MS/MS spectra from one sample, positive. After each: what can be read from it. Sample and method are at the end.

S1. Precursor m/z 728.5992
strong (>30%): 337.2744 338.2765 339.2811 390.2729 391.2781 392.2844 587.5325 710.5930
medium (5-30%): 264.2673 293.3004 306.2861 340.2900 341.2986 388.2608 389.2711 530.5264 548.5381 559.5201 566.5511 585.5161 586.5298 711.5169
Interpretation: Best ion formula, uncertain: C42H82NO8+. A better scan would help confirm this. Observed at 407 s.

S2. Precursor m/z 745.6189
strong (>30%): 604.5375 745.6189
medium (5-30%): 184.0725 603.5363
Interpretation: The ion is C42H86N2O6P+. Observed at 411 s.

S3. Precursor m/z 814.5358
strong (>30%): 184.0731 673.5161 814.5331 [precursor]
medium (5-30%): 185.0760 186.0766 [C8H12NO4+] 187.0816 651.5278 771.4961 [C43H73NaO8P+ loss of C2H5N]
weak (<5%): 164.0091 [C2H8NNaO4P+] 691.5322 811.9374
Interpretation: Best ion formula, uncertain: C45H78NNaO8P+. Class: Glycerophospholipids. Estimated probability 0.78. Observed at 412 s.

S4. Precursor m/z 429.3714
strong (>30%): 429.3735 [precursor]
medium (5-30%): 165.0915 [C10H13O2+]
weak (<5%): 163.1119 [C11H15O+] 191.1006
Interpretation: Best ion formula, uncertain: C29H49O2+. Estimated probability 0.84. Observed at 419 s.

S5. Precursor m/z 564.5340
strong (>30%): 262.2520 [C18H32N+] 546.5239 [C36H68NO2+ loss of H2O]
medium (5-30%): 250.2535 [C17H32N+] 280.2658 [C18H34NO+] 516.5100 528.5182 [C36H66NO+ loss of 2 H2O] 564.5316 [precursor]
weak (<5%): 264.2668
Interpretation: A weak lead: Cer 36:2;O2, C36H69NO3, [M+H]+. Estimated probability 0.58. Observed at 419 s.

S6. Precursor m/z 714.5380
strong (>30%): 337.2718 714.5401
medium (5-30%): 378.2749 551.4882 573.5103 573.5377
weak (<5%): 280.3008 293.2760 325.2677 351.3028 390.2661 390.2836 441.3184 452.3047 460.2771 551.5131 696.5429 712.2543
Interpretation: The ion is C40H77NO7P+. Observed at 419 s.

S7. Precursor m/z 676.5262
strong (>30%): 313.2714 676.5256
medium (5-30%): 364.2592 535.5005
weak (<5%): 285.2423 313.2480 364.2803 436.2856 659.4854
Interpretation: The ion is C37H75NO7P+. Observed at 424 s.

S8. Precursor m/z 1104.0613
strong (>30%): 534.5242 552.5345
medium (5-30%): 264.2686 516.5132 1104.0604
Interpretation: Best ion formula, uncertain: C70H139N2O6+. Some main peaks are unassigned, so the spectrum may be mixed. Observed at 428 s.

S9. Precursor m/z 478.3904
strong (>30%): 88.1126 [C5H14N+] 478.3920 [precursor]
medium (5-30%): 373.2377
weak (<5%): 88.0776
Interpretation: The ion is C29H52NO4+. A better scan would help confirm this. Estimated probability 0.90. Observed at 434 s.

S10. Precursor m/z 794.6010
strong (>30%): 653.5472 794.5907
medium (5-30%): 184.0727 [C5H15NO4P+]
Interpretation: C46H85NO7P+; most likely C46H84NO7P as [M+H]+. No structure assigned. A better scan would help confirm this. Estimated probability 0.73. Observed at 435 s.

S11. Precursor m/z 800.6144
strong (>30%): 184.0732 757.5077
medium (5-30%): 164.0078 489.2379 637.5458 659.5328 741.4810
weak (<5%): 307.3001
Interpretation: Best ion formula, uncertain: C45H87NO8P+. A better scan would help confirm this. Observed at 438 s.

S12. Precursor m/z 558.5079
strong (>30%): 523.4716 [C33H63O4+ loss of H2O + NH3]
medium (5-30%): 285.2375 313.2705 558.5036 [precursor]
Interpretation: Best ion formula, uncertain: C33H68NO5+. Observed at 442 s.

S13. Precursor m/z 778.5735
strong (>30%): 387.2894 [C25H39O3+] 778.5728 [precursor]
medium (5-30%): 392.2922 [C20H43NO4P+] 637.5549
weak (<5%): 294.3140 307.2981 510.2996 [C27H45NO6P+] 760.5616 761.3013
Interpretation: A weak lead: PE O-40:6, C45H80NO7P, [M+H]+. Estimated probability 0.54. Observed at 443 s.

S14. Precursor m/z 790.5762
strong (>30%): 184.0732 [C5H15NO4P+]
medium (5-30%): 185.0763 186.0772 385.2733 406.3075 [C21H45NO4P+] 649.5538
weak (<5%): 605.5551
Interpretation: Best ion formula, uncertain: C46H81NO7P+. Class: Glycerophospholipids. Estimated probability 0.87. Observed at 443 s.

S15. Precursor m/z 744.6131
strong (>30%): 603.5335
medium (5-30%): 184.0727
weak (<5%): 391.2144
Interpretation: Tentative formulas, best first: C46H82NO6+ 0.51. The first would be C46H78O6 as [M+NH4]+. Observed at 448 s.

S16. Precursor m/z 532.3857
strong (>30%): 532.3826 [precursor]
medium (5-30%): 277.2127 403.2342 [C20H35O8+] 515.3555 [C28H51O8+ loss of NH3] 515.4165
weak (<5%): 89.0625 121.0658 [C8H9O+] 133.0855 161.0302 165.0825 165.0968 177.1077 209.1167 [C12H17O3+] 233.1876 321.2431 329.2018 329.2206 359.2105 471.3360
Interpretation: [M+NH4]+ of C28H50O8; best candidate, uncertain: CC(C)(C)CC(C)(C)c1ccc(OCCOCCOCCOCCOCCOCCOCCO)cc1. A better scan would help confirm this. Estimated probability 0.69. Observed at 452 s.
Possible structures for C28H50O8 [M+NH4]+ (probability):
CC(C)(C)CC(C)(C)c1ccc(OCCOCCOCCOCCOCCOCCOCCO)cc1 0.69
not listed 0.31

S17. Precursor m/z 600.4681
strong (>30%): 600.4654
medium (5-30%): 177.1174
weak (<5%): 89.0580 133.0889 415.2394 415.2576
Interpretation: Best ion formula, uncertain: C30H66NO10+. This spectrum alone may not be enough to confirm it. Observed at 453 s.

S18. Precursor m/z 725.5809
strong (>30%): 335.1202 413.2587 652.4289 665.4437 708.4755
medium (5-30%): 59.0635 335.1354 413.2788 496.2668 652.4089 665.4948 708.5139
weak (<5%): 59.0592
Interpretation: The ion is C45H77N2O5+. This ion alone may not settle the call. Observed at 453 s.

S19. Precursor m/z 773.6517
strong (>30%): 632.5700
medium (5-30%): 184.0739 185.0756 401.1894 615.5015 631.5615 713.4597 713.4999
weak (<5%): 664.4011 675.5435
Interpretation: Best ion formula, uncertain: C44H90N2O6P+. Observed at 453 s.

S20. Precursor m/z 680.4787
strong (>30%): 607.3905 [C38H56O4P+ loss of C4H11N] 663.4528 [C42H64O4P+ loss of NH3]
medium (5-30%): 439.2051 [C26H32O4P+] 495.2657 [C30H40O4P+] 551.3281 [C34H48O4P+] 680.4818 [precursor]
weak (<5%): 383.1406
Interpretation: Likely Tris(2,4-di-tert-butylphenyl)phosphate, CC(C)(C)c1ccc(OP(=O)(Oc2ccc(C(C)(C)C)cc2C(C)(C)C)Oc2ccc(C(C)(C)C)cc2C(C)(C)C)c(C(C)(C)C)c1 (C42H63O4P, [M+NH4]+). Class: Organic phosphoric acids and derivatives. Estimated probability 0.73. Observed at 456 s.
Possible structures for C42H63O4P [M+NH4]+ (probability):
Tris(2,4-di-tert-butylphenyl)phosphate, CC(C)(C)c1ccc(OP(=O)(Oc2ccc(C(C)(C)C)cc2C(C)(C)C)Oc2ccc(C(C)(C)C)cc2C(C)(C)C)c(C(C)(C)C)c1 0.73
tris(3,5-ditert-butylphenyl) phosphate, CC(C)(C)c1cc(OP(=O)(Oc2cc(C(C)(C)C)cc(C(C)(C)C)c2)Oc2cc(C(C)(C)C)cc(C(C)(C)C)c2)cc(C(C)(C)C)c1 0.04
not listed 0.23

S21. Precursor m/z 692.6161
strong (>30%): 692.6197 [precursor]
medium (5-30%): 100.1129 [C6H14N+] 319.1966 577.5178 [C37H69O4+] 607.3967 632.4704
weak (<5%): 83.0878 320.2054 337.2720 [C21H37O3+] 675.4885
Interpretation: C43H82NO5+; most likely C43H81NO5 as [M+H]+. No structure assigned. A better scan would help confirm this. Estimated probability 0.77. Observed at 456 s.

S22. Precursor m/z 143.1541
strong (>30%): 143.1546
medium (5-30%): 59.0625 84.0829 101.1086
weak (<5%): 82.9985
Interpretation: Best ion formula, uncertain: C8H19N2+. This ion alone may not settle the call. Observed at 457 s.

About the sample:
Organism: Rattus norvegicus
Study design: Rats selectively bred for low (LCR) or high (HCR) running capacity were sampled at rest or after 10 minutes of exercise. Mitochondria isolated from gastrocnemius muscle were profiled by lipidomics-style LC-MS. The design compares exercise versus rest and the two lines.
Treatment: 10 minutes exercise
Strain: high capacity runner (HCR)
Material: isolated skeletal muscle mitochondria (gastrocnemius)
Method: positive mode
Data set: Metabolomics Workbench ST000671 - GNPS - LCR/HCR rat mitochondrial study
